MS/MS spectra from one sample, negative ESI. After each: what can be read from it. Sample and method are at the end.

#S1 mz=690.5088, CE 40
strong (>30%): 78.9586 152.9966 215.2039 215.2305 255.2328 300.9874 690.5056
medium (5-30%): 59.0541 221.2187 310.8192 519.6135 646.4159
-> Composition C37H73NO8P-; not identified further. The spectrum may be mixed. Retention 9.9 min.

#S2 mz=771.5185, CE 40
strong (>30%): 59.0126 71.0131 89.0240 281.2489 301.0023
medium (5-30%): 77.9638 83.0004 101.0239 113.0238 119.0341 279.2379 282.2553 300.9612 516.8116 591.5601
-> No annotation. The spectrum may be mixed. Retention 9.9 min.

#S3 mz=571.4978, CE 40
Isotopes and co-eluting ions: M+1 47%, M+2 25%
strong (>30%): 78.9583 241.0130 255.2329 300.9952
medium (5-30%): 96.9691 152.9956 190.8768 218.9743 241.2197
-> Ion formula probably C34H68ClN2O2-. This ion alone may not settle the call. Retention 10.0 min.

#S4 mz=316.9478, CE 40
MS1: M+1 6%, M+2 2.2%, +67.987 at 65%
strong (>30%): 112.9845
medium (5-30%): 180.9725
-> Reads as salt cluster ion (C5HO6F6Na2-). Retention 10.0 min.

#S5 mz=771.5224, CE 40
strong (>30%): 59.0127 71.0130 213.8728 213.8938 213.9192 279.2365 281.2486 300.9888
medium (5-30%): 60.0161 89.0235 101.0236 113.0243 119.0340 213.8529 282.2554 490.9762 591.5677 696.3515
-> Unknown. The spectrum may be mixed. Retention 10.0 min.

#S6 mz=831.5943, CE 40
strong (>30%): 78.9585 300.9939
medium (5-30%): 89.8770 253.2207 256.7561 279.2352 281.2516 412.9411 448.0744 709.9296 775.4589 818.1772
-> Ion formula probably C45H85NO10P-. What was isolated is the M+1 isotope of that ion. The spectrum may be mixed. Retention 10.0 min.

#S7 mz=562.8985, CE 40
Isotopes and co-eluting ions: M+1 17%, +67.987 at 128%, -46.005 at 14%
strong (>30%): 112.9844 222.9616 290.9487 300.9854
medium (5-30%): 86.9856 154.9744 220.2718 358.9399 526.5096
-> Reads as inorganic or metal-containing ion. Retention 9.9 min.

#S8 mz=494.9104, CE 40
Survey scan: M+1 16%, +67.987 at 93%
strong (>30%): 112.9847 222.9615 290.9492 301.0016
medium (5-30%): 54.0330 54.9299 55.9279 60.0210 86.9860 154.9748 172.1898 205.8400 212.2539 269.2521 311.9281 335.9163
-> Reads as inorganic or metal-containing ion. Retention 10.0 min.

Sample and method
Organism: Triticum aestivum
Mass spectrometer: Thermo Q Exactive HF-X Orbitrap
Study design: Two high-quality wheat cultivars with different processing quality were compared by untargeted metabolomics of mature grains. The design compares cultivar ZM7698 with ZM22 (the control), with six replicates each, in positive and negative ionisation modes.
Run details: extract: 80% methanol; material: grain; method: negative polarity, C18; strain: Zhengmai 7698; sample source: wheat grains
Project: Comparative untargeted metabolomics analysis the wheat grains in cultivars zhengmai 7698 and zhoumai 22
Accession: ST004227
